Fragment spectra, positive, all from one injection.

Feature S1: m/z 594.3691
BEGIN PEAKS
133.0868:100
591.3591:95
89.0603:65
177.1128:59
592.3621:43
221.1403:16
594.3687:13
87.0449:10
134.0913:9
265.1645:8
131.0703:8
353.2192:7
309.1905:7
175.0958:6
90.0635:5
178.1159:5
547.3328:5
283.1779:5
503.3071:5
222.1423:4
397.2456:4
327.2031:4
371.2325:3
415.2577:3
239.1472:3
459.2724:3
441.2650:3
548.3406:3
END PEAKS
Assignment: C25H56NO14+; most likely C25H52O14 as [M+NH4]+. No structure assigned. Elutes at 3.0 min.

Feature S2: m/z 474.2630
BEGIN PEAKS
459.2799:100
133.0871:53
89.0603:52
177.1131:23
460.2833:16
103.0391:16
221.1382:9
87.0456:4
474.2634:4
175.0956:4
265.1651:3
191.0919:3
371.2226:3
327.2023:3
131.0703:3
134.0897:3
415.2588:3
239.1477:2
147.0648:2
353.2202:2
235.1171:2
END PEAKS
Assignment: Small ions: 103.0391 C4H7O3+, 89.0603 C4H9O2+. Often a marker: 89.0603 (polyethylene glycol unit); isomers are possible. Elutes at 2.8 min.

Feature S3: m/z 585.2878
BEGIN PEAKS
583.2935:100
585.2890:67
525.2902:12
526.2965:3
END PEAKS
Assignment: Ion formula probably C24H50KO13+. This scan alone may not settle the call. Elutes at 3.0 min.

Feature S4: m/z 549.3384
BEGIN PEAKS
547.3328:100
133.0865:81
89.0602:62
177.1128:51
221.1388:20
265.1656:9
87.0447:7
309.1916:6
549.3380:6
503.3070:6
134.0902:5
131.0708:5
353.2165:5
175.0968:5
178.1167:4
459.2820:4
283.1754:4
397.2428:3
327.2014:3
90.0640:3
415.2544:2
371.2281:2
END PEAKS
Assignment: Small ions: 133.0865 C6H13O3+, 89.0602 C4H9O2+, 87.0447 C4H7O2+. Often a marker: 133.0865 (polyethylene glycol unit), 89.0602 (polyethylene glycol unit); isomers are possible. Elutes at 3.0 min.

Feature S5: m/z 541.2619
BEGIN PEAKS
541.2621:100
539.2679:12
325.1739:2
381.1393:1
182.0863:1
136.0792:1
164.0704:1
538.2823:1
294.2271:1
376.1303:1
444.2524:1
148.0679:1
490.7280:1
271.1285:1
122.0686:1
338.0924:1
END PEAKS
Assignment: Ion formula probably C22H46KO12+. This scan alone may not settle the call. Elutes at 2.9 min.

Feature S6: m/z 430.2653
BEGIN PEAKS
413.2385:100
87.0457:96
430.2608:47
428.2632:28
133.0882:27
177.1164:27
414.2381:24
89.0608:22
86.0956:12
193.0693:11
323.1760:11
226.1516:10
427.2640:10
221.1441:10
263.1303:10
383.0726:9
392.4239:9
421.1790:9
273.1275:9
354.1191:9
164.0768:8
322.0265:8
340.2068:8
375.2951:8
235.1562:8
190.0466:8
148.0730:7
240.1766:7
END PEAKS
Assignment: Composition C18H40NO10+; not identified further. This scan alone may not settle the call. Elutes at 3.0 min.

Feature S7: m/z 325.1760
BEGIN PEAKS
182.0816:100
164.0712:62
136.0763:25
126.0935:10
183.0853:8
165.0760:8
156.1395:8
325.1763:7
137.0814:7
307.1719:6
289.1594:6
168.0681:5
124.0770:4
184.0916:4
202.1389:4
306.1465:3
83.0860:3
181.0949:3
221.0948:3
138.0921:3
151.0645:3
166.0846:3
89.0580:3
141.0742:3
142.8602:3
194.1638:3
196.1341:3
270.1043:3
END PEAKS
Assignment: Ion formula probably C16H25N2O5+. This ion alone may not settle the call. Elutes at 2.9 min.
Peak assignments: 136.0763 C8H10NO+; 164.0712 C9H10NO2+; 182.0816 C9H12NO3+; 325.1763 C16H25N2O5+ (precursor)

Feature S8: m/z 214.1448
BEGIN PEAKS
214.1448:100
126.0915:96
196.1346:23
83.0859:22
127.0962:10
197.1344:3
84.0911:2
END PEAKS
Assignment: C11H20NO3+; most likely C11H19NO3 as [M+H]+. No structure assigned. This scan alone may not settle the call. Elutes at 2.9 min.
Peak assignments: 83.0859 C6H11+; 126.0915 C7H12NO+ loss of C4H8O2; 214.1448 C11H20NO3+ (precursor)

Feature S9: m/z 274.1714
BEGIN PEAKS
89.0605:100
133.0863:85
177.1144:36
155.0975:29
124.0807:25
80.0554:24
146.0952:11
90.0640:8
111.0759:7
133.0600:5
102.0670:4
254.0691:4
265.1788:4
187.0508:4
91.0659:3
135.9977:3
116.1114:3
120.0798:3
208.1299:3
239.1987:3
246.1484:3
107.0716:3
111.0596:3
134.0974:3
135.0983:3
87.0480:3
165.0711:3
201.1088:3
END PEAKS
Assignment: Not annotated. Elutes at 3.0 min.

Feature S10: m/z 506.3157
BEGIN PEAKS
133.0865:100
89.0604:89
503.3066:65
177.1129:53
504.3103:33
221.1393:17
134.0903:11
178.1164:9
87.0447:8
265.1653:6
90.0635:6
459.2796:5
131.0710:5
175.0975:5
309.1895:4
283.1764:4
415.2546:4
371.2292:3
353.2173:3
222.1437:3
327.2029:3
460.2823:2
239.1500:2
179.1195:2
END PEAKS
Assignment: Small ions: 133.0865 C6H13O3+, 89.0604 C4H9O2+, 87.0447 C4H7O2+. Often a marker: 133.0865 (polyethylene glycol unit), 89.0604 (polyethylene glycol unit); isomers are possible. Elutes at 2.9 min.

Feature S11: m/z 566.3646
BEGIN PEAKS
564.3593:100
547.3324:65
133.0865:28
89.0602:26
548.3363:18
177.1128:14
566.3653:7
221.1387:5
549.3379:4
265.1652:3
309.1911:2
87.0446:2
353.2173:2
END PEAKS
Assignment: Small ions: 133.0865 C6H13O3+, 89.0602 C4H9O2+. Often a marker: 133.0865 (polyethylene glycol unit), 89.0602 (polyethylene glycol unit); isomers are possible. Elutes at 3.0 min.

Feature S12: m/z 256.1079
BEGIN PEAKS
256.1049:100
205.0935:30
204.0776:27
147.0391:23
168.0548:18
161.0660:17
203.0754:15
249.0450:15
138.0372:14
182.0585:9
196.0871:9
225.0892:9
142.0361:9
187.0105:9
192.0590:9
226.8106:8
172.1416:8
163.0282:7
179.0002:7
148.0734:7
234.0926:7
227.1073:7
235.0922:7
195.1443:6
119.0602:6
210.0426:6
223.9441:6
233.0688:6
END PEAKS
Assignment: Losses from the precursor: C2H4O2 to 196.0871. Small ions: 168.0548 C10H6N3+, 119.0602 C7H7N2+. Elutes at 2.8 min.

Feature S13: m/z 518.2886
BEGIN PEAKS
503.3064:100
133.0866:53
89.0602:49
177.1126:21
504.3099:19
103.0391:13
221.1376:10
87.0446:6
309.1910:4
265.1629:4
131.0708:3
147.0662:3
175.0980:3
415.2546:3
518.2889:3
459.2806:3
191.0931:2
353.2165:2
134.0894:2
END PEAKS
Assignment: Small ions: 133.0866 C6H13O3+, 103.0391 C4H7O3+, 89.0602 C4H9O2+, 87.0446 C4H7O2+. Often a marker: 133.0866 (polyethylene glycol unit), 89.0602 (polyethylene glycol unit); isomers are possible. Elutes at 2.9 min.

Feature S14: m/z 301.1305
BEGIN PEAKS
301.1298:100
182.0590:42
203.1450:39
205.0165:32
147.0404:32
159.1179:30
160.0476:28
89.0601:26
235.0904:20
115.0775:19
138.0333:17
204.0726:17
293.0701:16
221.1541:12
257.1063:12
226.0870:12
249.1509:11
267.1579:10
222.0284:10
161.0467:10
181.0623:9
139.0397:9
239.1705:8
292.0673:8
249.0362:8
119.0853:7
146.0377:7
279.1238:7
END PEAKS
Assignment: Small ions: 139.0397 C7H7O3+, 119.0853 C9H11+, 89.0601 C4H9O2+. Often a marker: 89.0601 (polyethylene glycol unit); isomers are possible. Elutes at 3.0 min.

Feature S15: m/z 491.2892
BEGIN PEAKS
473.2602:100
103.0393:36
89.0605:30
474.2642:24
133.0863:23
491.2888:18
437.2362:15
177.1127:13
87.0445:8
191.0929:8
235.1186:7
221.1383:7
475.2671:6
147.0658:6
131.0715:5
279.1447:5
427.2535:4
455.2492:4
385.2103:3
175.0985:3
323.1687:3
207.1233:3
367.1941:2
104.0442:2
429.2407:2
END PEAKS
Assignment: Ion formula probably C28H44O5P+. This spectrum alone may not be enough to confirm it. Elutes at 2.8 min.

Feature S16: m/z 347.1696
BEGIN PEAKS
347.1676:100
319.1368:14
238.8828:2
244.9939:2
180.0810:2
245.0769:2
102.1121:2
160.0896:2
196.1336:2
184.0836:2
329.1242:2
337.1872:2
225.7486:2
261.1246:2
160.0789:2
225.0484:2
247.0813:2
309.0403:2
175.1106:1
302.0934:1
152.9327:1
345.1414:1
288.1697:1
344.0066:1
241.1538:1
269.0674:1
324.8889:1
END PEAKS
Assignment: Ion formula probably C16H27O8+. This scan alone may not settle the call. Elutes at 2.9 min.

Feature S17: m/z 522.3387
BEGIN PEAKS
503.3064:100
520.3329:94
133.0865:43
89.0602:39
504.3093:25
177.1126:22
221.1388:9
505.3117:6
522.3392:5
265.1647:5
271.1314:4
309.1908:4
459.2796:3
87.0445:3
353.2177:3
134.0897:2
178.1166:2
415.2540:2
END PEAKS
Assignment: Small ions: 133.0865 C6H13O3+, 89.0602 C4H9O2+. Often a marker: 133.0865 (polyethylene glycol unit), 89.0602 (polyethylene glycol unit); isomers are possible. Elutes at 2.9 min.

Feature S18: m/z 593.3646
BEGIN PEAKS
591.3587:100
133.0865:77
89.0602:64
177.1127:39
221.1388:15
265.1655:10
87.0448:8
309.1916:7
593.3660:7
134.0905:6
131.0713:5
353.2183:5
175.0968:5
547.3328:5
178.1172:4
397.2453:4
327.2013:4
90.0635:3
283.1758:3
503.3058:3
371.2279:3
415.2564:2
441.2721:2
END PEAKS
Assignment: Small ions: 133.0865 C6H13O3+, 89.0602 C4H9O2+, 87.0448 C4H7O2+. Often a marker: 133.0865 (polyethylene glycol unit), 89.0602 (polyethylene glycol unit); isomers are possible. Elutes at 3.0 min.

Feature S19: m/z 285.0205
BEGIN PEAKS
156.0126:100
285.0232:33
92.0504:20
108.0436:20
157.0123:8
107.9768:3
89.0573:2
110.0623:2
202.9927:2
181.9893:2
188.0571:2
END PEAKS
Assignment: Likely Sulfachloropyridazine, Nc1ccc(S(=O)(=O)Nc2ccc(Cl)nn2)cc1 (C10H9ClN4O2S, [M+H]+). Elutes at 2.9 min.

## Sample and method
Organism: Homo sapiens
Mass spectrometer: maXis
Study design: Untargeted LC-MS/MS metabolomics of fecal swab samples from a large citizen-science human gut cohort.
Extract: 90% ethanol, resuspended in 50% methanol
Material: feces
Clinical group: unhealthy (not otherwise specified)
Dataset: AmericanGut3K dataset
Repository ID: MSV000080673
